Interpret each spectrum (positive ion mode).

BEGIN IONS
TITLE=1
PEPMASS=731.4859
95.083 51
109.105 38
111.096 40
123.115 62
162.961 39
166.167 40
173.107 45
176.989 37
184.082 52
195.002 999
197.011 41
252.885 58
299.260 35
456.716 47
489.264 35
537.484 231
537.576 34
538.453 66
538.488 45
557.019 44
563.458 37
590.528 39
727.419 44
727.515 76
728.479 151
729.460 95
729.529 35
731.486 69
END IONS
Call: Best ion formula, uncertain: C37H73NaO10P+. Likely class: Glycerophospholipids. Retention time: 737 s.
Annotated peaks: 195.002 = C3H9NaO6P+; 731.486 = precursor

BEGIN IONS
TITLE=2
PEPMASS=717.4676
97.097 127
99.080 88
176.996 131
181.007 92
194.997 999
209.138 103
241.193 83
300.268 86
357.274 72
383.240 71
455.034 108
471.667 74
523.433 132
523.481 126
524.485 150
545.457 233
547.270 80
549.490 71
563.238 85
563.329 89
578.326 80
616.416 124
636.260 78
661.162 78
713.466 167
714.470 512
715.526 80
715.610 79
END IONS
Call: Best ion formula, uncertain: C36H71NaO10P+. Retention time: 713 s.
Annotated peaks: 99.080 = C6H11O+; 209.138 = C9H21O5+; 563.329 = C26H53NaO9P+

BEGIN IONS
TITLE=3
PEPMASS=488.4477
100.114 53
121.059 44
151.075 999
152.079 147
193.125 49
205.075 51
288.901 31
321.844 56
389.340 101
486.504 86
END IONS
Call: Candidate ion formulas, none certain: C32H58NO2+ (38% of fragment height). If right, neutral C32H57NO2, [M+H]+. Assuming C32H58NO2+: fragment formulas: 389.340 C26H45O2+, 151.075 C9H11O2+. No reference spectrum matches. Retention time: 740 s.

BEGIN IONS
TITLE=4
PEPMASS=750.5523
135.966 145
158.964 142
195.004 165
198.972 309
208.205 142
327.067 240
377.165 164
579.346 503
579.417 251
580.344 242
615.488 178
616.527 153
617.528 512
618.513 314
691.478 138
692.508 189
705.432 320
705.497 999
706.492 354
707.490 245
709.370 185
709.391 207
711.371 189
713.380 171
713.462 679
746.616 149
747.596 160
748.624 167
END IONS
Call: Neutral losses: C2H7N to 705.497, C3H9N to 691.478, C5H8O4 to 618.513. No confident formula. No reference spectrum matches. Retention time: 705 s.

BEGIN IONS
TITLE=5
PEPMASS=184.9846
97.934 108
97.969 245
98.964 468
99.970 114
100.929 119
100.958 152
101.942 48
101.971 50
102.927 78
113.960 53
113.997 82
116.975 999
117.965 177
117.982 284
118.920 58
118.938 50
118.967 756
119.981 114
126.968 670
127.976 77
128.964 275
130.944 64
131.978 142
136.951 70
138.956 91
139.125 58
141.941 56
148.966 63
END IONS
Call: Reads as inorganic or metal-containing ion. Retention time: 744 s.

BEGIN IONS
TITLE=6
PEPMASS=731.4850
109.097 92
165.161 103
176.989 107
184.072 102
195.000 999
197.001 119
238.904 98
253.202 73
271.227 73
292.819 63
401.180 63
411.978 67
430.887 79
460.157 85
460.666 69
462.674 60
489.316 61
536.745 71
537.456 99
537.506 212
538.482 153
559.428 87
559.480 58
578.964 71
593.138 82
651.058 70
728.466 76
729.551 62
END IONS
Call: Best ion formula, uncertain: C37H73NaO10P+. Retention time: 741 s.
Annotated peaks: 271.227 = C16H31O3+; 489.316 = C22H50O9P+; 559.428 = C35H60O3P+

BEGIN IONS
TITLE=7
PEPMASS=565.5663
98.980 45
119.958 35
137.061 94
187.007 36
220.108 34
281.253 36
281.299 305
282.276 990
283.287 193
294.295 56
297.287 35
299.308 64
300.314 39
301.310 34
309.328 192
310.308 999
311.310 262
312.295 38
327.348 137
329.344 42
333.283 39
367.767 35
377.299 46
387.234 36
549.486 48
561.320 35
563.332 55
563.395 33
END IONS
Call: Ion formula C36H73N2O2+; adduct and structure open. A better scan would help confirm this. Much of the strong signal is not assigned to this ion. Retention time: 688 s.

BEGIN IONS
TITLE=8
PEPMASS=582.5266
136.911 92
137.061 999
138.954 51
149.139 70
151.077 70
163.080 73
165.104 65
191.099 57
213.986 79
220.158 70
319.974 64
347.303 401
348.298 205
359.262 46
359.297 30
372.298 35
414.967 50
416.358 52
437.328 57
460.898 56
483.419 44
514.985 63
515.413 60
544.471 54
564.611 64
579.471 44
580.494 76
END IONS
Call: By mass alone: 151.077 C9H11O2+, 149.139 C5H17N4O+. No confident formula. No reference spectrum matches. Retention time: 693 s.

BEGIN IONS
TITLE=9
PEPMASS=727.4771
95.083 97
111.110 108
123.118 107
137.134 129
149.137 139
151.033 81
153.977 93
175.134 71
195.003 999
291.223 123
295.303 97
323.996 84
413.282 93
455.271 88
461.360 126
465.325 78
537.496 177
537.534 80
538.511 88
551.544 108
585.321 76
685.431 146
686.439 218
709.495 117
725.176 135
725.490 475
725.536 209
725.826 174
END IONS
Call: Neutral losses: C3H6 to 685.431. By mass alone: 137.134 C10H17+. No confident formula. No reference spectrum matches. Retention time: 694 s.

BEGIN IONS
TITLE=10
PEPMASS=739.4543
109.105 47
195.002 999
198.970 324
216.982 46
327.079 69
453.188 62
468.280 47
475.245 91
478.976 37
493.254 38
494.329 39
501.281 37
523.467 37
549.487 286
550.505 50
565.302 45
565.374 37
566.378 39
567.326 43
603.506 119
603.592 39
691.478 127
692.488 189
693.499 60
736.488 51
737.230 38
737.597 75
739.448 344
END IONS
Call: Best ion formula, uncertain: C38H69NaO10P+. Retention time: 689 s.
Annotated peaks: 195.002 = C3H9NaO6P+; 739.448 = precursor

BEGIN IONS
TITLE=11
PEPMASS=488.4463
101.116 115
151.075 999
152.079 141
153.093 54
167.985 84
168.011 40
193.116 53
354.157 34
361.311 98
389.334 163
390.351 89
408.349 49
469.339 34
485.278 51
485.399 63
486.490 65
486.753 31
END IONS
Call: Candidate ion formulas, none certain: C32H58NO2+ (30% of fragment height). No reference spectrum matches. Retention time: 653 s.

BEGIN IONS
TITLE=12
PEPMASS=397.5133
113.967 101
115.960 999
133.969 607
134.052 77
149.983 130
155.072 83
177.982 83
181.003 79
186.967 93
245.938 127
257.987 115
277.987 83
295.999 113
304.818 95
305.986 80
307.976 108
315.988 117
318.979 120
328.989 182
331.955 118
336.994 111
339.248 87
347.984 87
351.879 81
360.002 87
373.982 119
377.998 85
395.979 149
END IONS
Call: Reads as inorganic or metal-containing ion. A better scan would help confirm this. Retention time: 763 s.

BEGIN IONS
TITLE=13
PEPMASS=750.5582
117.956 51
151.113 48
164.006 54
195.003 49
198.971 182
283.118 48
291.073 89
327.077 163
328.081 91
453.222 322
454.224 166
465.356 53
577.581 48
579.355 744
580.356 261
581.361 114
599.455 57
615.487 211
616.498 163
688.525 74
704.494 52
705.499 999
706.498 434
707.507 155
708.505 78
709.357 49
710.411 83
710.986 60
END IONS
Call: Neutral losses: C2H7N to 705.499. Candidate ion formulas, none certain: C40H82NO7P2+ (84% of fragment height). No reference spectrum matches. Retention time: 711 s.

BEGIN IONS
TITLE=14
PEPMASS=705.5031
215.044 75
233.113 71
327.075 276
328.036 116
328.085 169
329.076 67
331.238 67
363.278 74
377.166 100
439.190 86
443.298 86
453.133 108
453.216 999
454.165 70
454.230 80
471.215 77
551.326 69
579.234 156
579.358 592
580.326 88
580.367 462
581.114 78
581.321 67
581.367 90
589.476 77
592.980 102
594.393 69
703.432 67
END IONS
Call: Best ion formula, uncertain: C45H70O4P+. A better scan would help confirm this. Retention time: 719 s.

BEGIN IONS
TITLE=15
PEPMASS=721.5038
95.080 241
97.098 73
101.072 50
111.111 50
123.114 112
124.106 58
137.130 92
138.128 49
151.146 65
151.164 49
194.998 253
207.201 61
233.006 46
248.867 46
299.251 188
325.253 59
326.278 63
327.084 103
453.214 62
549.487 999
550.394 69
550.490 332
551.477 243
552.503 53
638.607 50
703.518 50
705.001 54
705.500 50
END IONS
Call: Likely formula C38H73O10P ([M+H]+, ion C38H74O10P+). Retention time: 739 s.
Annotated peaks: 233.006 = C4H10O9P+; 325.253 = C23H33O+; 549.487 = C35H65O4+; 551.477 = C31H68O5P+

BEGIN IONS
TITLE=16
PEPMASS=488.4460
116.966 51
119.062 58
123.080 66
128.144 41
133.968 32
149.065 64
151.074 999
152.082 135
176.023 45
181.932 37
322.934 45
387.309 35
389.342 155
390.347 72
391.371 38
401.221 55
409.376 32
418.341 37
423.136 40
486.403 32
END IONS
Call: Best ion formula, uncertain: C32H58NO2+. Retention time: 690 s.
Annotated peaks: 123.080 = C8H11O+; 128.144 = C8H18N+; 151.074 = C9H11O2+; 152.082 = C9H12O2+•; 389.342 = C26H45O2+ loss of C6H13N

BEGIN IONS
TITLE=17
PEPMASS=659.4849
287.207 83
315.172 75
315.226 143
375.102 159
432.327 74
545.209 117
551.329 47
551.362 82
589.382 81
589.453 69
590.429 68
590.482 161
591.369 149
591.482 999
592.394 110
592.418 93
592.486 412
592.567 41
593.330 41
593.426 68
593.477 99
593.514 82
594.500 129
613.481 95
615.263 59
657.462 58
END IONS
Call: Candidate ion formulas, none certain: C35H67N2O9+ (65% of fragment height). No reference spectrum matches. Retention time: 655 s.

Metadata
Organism or sample type: Trachymyrmex septentrionalis fungus garden (with Leucoagaricus fungus)
Mass spectrometer: maXis
Health: healthy
Material: fungus garden
Extract: dichloromethane-methanol 2:1
Setting: North Carolina (colony collection site)
Method: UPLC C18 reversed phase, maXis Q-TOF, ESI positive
Latitude and longitude as deposited: 34.39 N, 79.00 W
Data set: Fungus-growing T. septentrionalis Gardens Extracts LC-MS/MS
Tags: Trachymyrmex septentrionalis
Accession: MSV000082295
